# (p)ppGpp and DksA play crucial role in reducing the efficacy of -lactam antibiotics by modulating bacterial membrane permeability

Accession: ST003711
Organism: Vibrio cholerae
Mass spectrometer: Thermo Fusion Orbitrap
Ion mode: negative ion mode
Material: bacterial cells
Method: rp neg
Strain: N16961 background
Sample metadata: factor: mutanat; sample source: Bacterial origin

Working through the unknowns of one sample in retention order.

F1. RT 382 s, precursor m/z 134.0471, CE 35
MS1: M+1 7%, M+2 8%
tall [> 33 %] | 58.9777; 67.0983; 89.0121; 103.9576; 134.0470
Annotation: Best ion formula, uncertain: C5H4N5-. This scan alone may not settle the call. Some main peaks are unassigned, so the spectrum may be mixed.

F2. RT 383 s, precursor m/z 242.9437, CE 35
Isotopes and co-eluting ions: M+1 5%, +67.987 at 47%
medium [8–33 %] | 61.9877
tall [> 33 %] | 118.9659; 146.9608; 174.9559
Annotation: Reads as inorganic or metal-containing ion. This scan alone may not settle the call.

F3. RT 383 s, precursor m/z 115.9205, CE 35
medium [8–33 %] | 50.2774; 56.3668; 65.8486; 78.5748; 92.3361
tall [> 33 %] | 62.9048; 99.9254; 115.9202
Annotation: Reads as inorganic or metal-containing ion. This scan alone may not settle the call.

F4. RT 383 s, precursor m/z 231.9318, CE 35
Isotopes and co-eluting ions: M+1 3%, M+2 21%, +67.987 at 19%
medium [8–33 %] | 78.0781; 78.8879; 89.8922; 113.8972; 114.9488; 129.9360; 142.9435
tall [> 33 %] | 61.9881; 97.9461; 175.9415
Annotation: Reads as inorganic or metal-containing ion.

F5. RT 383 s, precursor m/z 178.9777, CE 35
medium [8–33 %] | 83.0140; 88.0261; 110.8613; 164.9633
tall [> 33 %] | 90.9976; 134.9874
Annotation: Reads as inorganic or metal-containing ion. This scan alone may not settle the call.

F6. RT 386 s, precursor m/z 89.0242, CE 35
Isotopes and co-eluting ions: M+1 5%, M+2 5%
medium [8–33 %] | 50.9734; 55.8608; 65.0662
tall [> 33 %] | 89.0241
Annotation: The ion is C3H5O3-. This scan alone may not settle the call.

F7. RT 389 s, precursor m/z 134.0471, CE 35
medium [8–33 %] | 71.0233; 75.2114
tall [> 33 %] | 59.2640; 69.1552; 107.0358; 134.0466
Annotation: Best ion formula, uncertain: C5H4N5-. This scan alone may not settle the call.

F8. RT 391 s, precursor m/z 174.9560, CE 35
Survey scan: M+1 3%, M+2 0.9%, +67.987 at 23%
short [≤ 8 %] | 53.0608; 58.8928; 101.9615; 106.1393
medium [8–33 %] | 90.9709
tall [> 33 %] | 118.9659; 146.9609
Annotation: Reads as calcium adduct ion (CaC3H3O6-).

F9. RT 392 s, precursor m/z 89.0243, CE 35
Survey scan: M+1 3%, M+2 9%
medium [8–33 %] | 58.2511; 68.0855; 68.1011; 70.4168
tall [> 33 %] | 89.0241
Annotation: The ion is C3H5O3-. This scan alone may not settle the call.

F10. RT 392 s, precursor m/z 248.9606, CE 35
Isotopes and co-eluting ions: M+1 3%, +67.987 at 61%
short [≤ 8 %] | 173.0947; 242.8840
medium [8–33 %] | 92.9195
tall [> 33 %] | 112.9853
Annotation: Reads as inorganic or metal-containing ion.

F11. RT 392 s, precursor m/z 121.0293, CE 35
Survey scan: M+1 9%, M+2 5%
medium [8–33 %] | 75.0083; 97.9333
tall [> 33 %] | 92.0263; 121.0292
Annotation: [M-H]- of C7H6O2; best candidate, uncertain: 3-Hydroxybenzaldehyde, O=Cc1cccc(O)c1. Class: Organooxygen compounds. This scan alone may not settle the call.
Fragment ions: m/z 121.0292 C7H5O2- precursor; m/z 92.0263 C6H4O-•
Possible structures for C7H6O2 [M-H]- (probability): 3-Hydroxybenzaldehyde, O=Cc1cccc(O)c1, p=0.54; 4-hydroxybenzaldehyde, O=Cc1ccc(O)cc1, p=0.24; 3-(hydroxymethylidene)cyclopenta-1,4-diene-1-carbaldehyde, O=CC1=CC(=CO)C=C1, p=0.03; other, p=0.19

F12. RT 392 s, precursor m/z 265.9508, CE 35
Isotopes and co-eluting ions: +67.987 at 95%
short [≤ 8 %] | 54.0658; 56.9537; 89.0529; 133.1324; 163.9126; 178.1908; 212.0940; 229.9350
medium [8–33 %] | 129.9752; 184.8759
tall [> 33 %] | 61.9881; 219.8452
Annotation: Reads as salt cluster ion (C3H3NO9Na3-).

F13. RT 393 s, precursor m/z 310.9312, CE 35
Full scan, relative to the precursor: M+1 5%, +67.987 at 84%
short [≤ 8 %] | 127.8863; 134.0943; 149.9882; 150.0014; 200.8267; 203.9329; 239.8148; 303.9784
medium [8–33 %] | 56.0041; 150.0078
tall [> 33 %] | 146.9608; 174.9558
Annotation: Reads as inorganic or metal-containing ion.

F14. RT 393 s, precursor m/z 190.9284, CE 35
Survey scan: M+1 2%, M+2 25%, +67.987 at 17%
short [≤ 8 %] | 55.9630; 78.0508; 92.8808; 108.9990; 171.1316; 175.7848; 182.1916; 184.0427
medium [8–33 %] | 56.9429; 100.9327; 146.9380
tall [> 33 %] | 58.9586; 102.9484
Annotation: Reads as inorganic or metal-containing ion.

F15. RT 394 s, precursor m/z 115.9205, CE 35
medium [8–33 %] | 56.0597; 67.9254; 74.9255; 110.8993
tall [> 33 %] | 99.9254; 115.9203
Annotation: Reads as inorganic or metal-containing ion.
